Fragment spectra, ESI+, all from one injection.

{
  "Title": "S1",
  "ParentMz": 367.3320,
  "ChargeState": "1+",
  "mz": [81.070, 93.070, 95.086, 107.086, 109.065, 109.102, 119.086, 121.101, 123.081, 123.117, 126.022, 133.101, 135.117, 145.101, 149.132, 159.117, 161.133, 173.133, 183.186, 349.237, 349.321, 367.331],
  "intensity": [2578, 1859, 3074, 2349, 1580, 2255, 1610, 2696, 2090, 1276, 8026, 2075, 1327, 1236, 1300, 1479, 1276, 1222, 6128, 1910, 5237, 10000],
  "ion": ["C6H9+", "C7H9+", "C7H11+", "C8H11+", "C7H9O+", "C8H13+", "C9H11+", "C9H13+", "C8H11O+", "C9H15+", "", "C10H13+", "C10H15+", "C11H13+", "C11H17+", "C12H15+", "C12H17+", "C13H17+", "C11H23N2+", "", "", "C22H43N2O2+ (precursor)"]
}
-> Ion C22H43N2O2+, likely [M+H]+ of C22H42N2O2; structure open. Confidence 0.84. RT = 573 s.
Ranked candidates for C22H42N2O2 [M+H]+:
1,13-diazacyclotetracosane-2,14-dione, O=C1CCCCCCCCCCNC(=O)CCCCCCCCCCN1 (27%)
none of these (73%)

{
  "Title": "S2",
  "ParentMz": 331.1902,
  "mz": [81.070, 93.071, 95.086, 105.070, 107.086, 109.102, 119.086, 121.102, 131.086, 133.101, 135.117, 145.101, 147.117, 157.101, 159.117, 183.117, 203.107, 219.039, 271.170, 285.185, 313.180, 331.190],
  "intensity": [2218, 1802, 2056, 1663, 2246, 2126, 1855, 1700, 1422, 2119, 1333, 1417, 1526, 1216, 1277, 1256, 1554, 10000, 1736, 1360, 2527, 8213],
  "ion": ["C6H9+", "C7H9+", "C7H11+", "C8H9+", "C8H11+", "C8H13+", "C9H11+", "C9H13+", "C10H11+", "C10H13+", "C10H15+", "C11H13+", "C11H15+", "C12H13+", "C12H15+", "C14H15+", "C13H15O2+", "", "C18H23O2+", "C19H25O2+", "C20H25O3+", "C20H27O4+ (precursor)"]
}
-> Ion formula C20H27O4+; adduct and structure open. Confidence 0.99. RT = 574 s

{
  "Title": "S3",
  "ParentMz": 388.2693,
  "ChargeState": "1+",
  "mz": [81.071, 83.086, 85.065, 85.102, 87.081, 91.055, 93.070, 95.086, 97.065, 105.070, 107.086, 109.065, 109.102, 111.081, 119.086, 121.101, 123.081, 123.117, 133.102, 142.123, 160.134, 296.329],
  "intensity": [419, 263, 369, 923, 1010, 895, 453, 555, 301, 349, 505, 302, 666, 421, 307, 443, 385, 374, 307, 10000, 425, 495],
  "ion": ["C6H9+", "", "", "C6H13+", "C5H11O+", "C7H7+", "C7H9+", "C7H11+", "", "", "C8H11+", "", "C8H13+", "C7H11O+", "", "C9H13+", "", "", "", "C8H16NO+", "C8H18NO2+", ""]
}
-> Tentative composition C20H38NO6+. Confidence 0.87. RT = 576 s.
Ranked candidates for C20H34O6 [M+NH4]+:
TXB2, CCCCCC(O)C=CC1OC(O)CC(O)C1CC=CCCCC(=O)O (25%)
none of these (75%)

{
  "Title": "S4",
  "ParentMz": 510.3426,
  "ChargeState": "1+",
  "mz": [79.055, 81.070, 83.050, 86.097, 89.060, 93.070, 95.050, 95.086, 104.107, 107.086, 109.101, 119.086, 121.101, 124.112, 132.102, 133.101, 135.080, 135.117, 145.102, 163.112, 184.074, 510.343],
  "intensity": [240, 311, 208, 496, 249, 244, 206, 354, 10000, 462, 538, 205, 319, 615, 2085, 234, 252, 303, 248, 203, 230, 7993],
  "ion": ["", "", "", "C5H12N+", "", "", "", "", "C5H14NO+", "C8H11+", "C8H13+", "", "", "C8H14N+", "C6H14NO2+", "", "", "", "", "", "", "C28H48NO7+ (precursor)"]
}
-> Likely LDGCC 18:4, CCC=CCC=CCC=CCC=CCCCCC(=O)OCC(O)COC(OCC[N+](C)(C)C)C(=O)[O-] or a close isomer (C28H47NO7, [M+H]+). Confidence 0.74. RT = 580 s

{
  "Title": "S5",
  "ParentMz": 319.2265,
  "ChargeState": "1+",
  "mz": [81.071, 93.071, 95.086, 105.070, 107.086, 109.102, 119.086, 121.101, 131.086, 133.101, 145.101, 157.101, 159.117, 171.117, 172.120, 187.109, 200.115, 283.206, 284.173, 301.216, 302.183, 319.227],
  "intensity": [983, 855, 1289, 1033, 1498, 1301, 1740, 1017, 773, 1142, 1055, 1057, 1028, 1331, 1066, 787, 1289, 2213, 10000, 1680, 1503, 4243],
  "ion": ["C6H9+", "C7H9+", "C7H11+", "C8H9+", "C8H11+", "C8H13+", "C9H11+", "C9H13+", "C10H11+", "C10H13+", "C11H13+", "C12H13+", "C12H15+", "C13H15+", "", "", "", "C20H27O+", "", "C20H29O2+", "", "C20H31O3+ (precursor)"]
}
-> Ion formula C20H31O3+; adduct and structure open. Confidence 1.00. RT = 581 s

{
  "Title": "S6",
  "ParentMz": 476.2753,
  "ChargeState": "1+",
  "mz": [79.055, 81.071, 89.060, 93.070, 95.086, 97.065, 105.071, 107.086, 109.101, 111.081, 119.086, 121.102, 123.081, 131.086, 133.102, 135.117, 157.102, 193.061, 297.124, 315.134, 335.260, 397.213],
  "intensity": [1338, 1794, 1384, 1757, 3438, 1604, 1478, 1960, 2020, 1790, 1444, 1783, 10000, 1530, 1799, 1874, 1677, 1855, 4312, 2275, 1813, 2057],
  "ion": ["C6H7+", "C6H9+", "", "C7H9+", "C7H11+", "C6H9O+", "C8H9+", "C8H11+", "C8H13+", "C7H11O+", "C9H11+", "C9H13+", "C8H11O+", "C10H11+", "C10H13+", "C10H15+", "C12H13+", "C9H9N2O3+", "", "C17H19N2O4+", "", "C23H29N2O4+"]
}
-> Ion C25H38N3O6+, likely [M+NH4]+ of C25H34N2O6; structure open. Class: Benzene and substituted derivatives. A better scan would help confirm this. Confidence 0.81. RT = 583 s

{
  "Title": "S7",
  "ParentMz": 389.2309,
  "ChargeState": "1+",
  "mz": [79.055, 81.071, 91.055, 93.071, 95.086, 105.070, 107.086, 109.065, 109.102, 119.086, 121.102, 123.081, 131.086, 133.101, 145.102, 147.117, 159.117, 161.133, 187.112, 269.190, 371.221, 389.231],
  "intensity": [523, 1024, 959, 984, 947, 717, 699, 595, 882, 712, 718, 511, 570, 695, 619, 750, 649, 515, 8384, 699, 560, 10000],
  "ion": ["C6H7+", "C6H9+", "C7H7+", "C7H9+", "C7H11+", "C8H9+", "C8H11+", "C7H9O+", "C8H13+", "C9H11+", "C9H13+", "C8H11O+", "C10H11+", "C10H13+", "C11H13+", "C11H15+", "C12H15+", "C12H17+", "C13H15O+", "C19H25O+", "", "C23H33O5+ (precursor)"]
}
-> Ion C23H33O5+, likely [M+H]+ of C23H32O5; structure open. Class: Prenol lipids. Confidence 0.87. RT = 584 s

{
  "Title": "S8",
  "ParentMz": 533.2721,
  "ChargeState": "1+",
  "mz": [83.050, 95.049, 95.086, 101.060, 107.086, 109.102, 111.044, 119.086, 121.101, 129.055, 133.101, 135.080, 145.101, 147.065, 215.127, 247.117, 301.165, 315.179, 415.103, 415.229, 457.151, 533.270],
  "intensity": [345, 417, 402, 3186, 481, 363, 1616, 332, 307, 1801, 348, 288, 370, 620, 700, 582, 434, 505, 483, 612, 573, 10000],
  "ion": ["C5H7O+", "C6H7O+", "C7H11+", "C5H9O2+", "C8H11+", "C8H13+", "C6H7O2+", "C9H11+", "C9H13+", "C6H9O3+", "C10H13+", "C9H11O+", "C11H13+", "C6H11O4+", "", "C11H19O6+", "C15H25O6+", "C14H28NaO6+", "", "C19H36NaO8+", "", "C27H42NaO9+ (precursor)"]
}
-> Tentative composition C27H42NaO9+. Confidence 0.73. RT = 585 s

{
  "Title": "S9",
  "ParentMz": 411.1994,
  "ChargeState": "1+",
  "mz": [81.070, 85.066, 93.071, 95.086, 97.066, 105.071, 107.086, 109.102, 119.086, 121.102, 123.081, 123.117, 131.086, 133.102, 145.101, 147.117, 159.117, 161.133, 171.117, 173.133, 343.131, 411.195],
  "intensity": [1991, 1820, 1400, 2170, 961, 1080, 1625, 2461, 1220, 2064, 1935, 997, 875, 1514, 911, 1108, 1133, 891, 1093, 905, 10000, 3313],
  "ion": ["C6H9+", "C5H9O+", "C7H9+", "C7H11+", "C6H9O+", "C8H9+", "C8H11+", "C8H13+", "C9H11+", "C9H13+", "C8H11O+", "C9H15+", "C10H11+", "C10H13+", "C11H13+", "C11H15+", "C12H15+", "C12H17+", "C13H15+", "C13H17+", "", "C19H32NaO8+ (precursor)"]
}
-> Ion C19H32NaO8+, likely [M+Na]+ of C19H32O8; structure open. This ion alone may not settle the call. Confidence 0.78. RT = 591 s

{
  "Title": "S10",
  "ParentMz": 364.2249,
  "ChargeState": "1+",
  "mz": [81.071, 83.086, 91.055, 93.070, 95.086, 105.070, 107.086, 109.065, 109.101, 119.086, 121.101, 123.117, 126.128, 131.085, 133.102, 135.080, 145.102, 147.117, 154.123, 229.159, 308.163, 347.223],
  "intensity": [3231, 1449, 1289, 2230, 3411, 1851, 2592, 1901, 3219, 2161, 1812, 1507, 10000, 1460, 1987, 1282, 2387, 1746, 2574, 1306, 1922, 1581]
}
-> Neutral losses: C4H8 to 308.163. Low-mass fragments fit 154.123 C9H16NO+, 147.117 C11H15+, 145.102 C11H13+, 135.080 C9H11O+, 133.102 C10H13+, 131.085 C10H11+, 126.128 C8H16N+, 123.117 C9H15+, 121.101 C9H13+, 119.086 C9H11+, 109.101 C8H13+, 109.065 C7H9O+, 107.086 C8H11+, 105.070 C8H9+, 95.086 C7H11+, 93.070 C7H9+, 91.055 C7H7+, 83.086 C6H11+. RT = 598 s

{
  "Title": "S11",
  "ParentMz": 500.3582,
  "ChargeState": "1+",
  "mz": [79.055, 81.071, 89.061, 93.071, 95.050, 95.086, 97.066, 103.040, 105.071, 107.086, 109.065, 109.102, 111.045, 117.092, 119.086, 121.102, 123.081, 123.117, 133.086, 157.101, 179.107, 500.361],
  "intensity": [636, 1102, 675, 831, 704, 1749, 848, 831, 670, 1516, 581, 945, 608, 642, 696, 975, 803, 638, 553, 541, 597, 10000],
  "ion": ["C6H7+", "C6H9+", "", "C7H9+", "C6H7O+", "C7H11+", "C6H9O+", "C4H7O3+", "C8H9+", "C8H11+", "C7H9O+", "C8H13+", "C6H7O2+", "C6H13O2+", "C9H11+", "C9H13+", "C8H11O+", "C9H15+", "", "C12H13+", "C11H15O2+", "C27H50NO7+ (precursor)"]
}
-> Tentative composition C27H50NO7+. Confidence 0.82. RT = 601 s

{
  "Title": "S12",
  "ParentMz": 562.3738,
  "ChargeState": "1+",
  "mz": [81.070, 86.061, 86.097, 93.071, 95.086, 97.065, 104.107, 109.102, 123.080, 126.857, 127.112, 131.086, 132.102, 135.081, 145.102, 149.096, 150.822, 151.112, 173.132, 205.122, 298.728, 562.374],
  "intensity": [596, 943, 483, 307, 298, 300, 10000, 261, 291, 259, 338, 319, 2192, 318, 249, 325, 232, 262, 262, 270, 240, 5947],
  "ion": ["C6H9+", "C4H8NO+", "C5H12N+", "", "", "", "C5H14NO+", "", "", "", "", "", "C6H14NO2+", "", "", "", "", "", "", "", "", "C32H52NO7+ (precursor)"]
}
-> [M+H]+ of C32H51NO7; a weak lead is LDGCC 22:6, CCC=CCC=CCC=CCC=CCC=CCC=CCCC(=O)OCC(O)COC(OCC[N+](C)(C)C)C(=O)[O-] or something close to it. Confidence 0.64. RT = 604 s.
Ranked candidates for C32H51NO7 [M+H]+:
LDGCC 22:6, CCC=CCC=CCC=CCC=CCC=CCC=CCCC(=O)OCC(O)COC(OCC[N+](C)(C)C)C(=O)[O-] (64%)
CCC=CCC=CCC=CCC=CCC=CCC=CCCC(=O)OC(CO)COC(OCC[N+](C)(C)C)C(=O)[O-] (in silico) (3%)
none of these (33%)

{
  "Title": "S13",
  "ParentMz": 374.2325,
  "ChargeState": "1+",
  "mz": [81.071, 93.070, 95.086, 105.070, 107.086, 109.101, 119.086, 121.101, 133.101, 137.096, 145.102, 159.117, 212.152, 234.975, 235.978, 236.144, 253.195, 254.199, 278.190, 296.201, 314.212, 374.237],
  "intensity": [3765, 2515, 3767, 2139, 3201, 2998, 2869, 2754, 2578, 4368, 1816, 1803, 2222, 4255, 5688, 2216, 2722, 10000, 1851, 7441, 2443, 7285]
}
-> Neutral losses: C2H4O2 to 314.212. Low-mass fragments fit 159.117 C12H15+, 145.102 C11H13+, 137.096 C9H13O+, 133.101 C10H13+, 121.101 C9H13+, 119.086 C9H11+, 109.101 C8H13+, 107.086 C8H11+, 105.070 C8H9+, 95.086 C7H11+, 93.070 C7H9+. RT = 607 s

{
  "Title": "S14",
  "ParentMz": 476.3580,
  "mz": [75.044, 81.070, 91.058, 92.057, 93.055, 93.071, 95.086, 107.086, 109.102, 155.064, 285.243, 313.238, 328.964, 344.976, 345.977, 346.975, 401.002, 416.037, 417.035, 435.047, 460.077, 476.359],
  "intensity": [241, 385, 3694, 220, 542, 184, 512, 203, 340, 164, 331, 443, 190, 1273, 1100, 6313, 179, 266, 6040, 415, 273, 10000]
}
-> Low-mass fragments fit 109.102 C8H13+, 95.086 C7H11+, 93.055 C3H9O3+, 81.070 C6H9+. RT = 608 s

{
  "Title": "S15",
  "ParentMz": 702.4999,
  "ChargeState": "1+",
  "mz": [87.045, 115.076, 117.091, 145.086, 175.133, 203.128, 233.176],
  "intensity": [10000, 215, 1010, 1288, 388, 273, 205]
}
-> Ranked ion formulas (unconfirmed): C34H72NO13+ 0.62. Top candidate: [M+NH4]+ of C34H68O13. Under C34H72NO13+: assigned ions: 145.086 C7H13O3+, 117.091 C6H13O2+, 87.045 C4H7O2+. RT = 610 s

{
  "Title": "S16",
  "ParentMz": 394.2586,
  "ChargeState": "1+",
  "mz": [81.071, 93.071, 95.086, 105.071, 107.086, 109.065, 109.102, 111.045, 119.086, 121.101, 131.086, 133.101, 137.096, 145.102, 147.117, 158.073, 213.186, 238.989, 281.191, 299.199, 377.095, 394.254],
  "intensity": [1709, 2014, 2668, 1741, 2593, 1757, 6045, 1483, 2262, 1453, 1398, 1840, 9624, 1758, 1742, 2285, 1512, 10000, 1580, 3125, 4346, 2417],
  "ion": ["C6H9+", "C7H9+", "C7H11+", "C8H9+", "C8H11+", "C7H9O+", "C8H13+", "C6H7O2+", "C9H11+", "C9H13+", "C10H11+", "C10H13+", "C9H13O+", "C11H13+", "C11H15+", "C11H10O+•", "C13H25O2+", "", "C20H25O+", "", "", ""]
}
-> Ion C22H36NO5+, likely [M+NH4]+ of C22H32O5; structure open. Confidence 0.94. RT = 616 s

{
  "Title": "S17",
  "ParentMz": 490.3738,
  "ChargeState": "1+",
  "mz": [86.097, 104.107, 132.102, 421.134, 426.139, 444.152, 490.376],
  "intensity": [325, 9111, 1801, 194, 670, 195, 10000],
  "ion": ["", "C5H14NO+", "C6H14NO2+", "", "", "", "C26H52NO7+ (precursor)"]
}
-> Likely LDGCC 16:0, CCCCCCCCCCCCCCCC(=O)OCC(O)COC(OCC[N+](C)(C)C)C(=O)[O-] or a close isomer (C26H51NO7, [M+H]+). Confidence 0.83. RT = 618 s.
Ranked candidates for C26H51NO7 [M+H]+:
LDGCC 16:0, CCCCCCCCCCCCCCCC(=O)OCC(O)COC(OCC[N+](C)(C)C)C(=O)[O-] (83%)
none of these (17%)

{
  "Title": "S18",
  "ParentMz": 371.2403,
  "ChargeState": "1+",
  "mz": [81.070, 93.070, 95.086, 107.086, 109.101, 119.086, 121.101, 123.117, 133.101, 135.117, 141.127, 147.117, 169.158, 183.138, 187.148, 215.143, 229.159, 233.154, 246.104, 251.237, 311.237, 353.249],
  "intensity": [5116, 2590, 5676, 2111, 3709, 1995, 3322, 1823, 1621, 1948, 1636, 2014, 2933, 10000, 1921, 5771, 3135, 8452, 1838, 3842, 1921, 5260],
  "ion": ["C6H9+", "C7H9+", "C7H11+", "C8H11+", "C8H13+", "C9H11+", "C9H13+", "C9H15+", "C10H13+", "C10H15+", "C9H17O+", "C11H15+", "C11H21O+", "C11H19O2+", "C14H19+", "C15H19O+", "C16H21O+", "C15H21O2+", "", "C17H31O+", "", ""]
}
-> Ion C18H36NaO6+, likely [M+Na]+ of C18H36O6; structure open. This ion alone may not settle the call. Confidence 0.89. RT = 621 s

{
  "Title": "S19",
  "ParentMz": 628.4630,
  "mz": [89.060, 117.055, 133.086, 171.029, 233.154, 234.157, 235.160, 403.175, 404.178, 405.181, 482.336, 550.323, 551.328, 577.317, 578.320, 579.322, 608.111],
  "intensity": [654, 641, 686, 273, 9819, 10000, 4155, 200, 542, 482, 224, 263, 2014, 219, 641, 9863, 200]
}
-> Tentative composition C31H66NO11+. The call may need more than this one scan. Some main peaks are unassigned, so the spectrum may be mixed. RT = 650 s

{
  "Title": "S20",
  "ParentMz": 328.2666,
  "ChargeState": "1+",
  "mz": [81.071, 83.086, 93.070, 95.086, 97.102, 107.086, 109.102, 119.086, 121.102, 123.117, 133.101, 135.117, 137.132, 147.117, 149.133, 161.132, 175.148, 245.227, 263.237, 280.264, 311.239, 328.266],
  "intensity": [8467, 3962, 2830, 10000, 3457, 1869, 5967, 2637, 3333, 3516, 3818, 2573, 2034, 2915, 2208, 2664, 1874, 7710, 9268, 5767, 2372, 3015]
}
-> Neutral losses: CH4S to 280.264. Low-mass fragments fit 137.132 C10H17+, 123.117 C9H15+, 121.102 C9H13+, 119.086 C9H11+, 109.102 C8H13+, 107.086 C8H11+, 97.102 C7H13+, 95.086 C7H11+, 93.070 C7H9+. RT = 662 s

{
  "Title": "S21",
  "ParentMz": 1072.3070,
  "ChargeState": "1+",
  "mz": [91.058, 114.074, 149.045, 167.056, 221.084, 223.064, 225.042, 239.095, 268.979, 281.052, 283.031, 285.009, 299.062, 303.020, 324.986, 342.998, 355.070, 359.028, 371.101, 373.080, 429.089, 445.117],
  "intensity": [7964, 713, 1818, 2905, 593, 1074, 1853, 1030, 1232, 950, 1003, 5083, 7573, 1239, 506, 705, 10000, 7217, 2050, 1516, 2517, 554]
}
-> Reads as siloxane background ion. Confidence 0.95. RT = 764 s

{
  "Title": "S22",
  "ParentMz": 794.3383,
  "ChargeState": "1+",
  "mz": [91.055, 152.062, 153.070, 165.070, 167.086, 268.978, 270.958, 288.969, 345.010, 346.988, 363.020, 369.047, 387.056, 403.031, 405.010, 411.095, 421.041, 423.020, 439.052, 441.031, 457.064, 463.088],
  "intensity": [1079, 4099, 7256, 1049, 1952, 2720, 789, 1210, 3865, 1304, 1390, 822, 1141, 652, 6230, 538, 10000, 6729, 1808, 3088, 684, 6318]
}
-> Low-mass fragments fit 165.070 C13H9+, 91.055 C7H7+. RT = 774 s

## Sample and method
Source given for the study: environmental samples
Acquired on: Q Exactive
Setting: nearshore
Method: C18 reverse phase, Q Exactive
Extract: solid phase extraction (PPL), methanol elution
Material: seawater dissolved organic matter
Depth (m): 11
Study: DOM samples from Aruba 2019
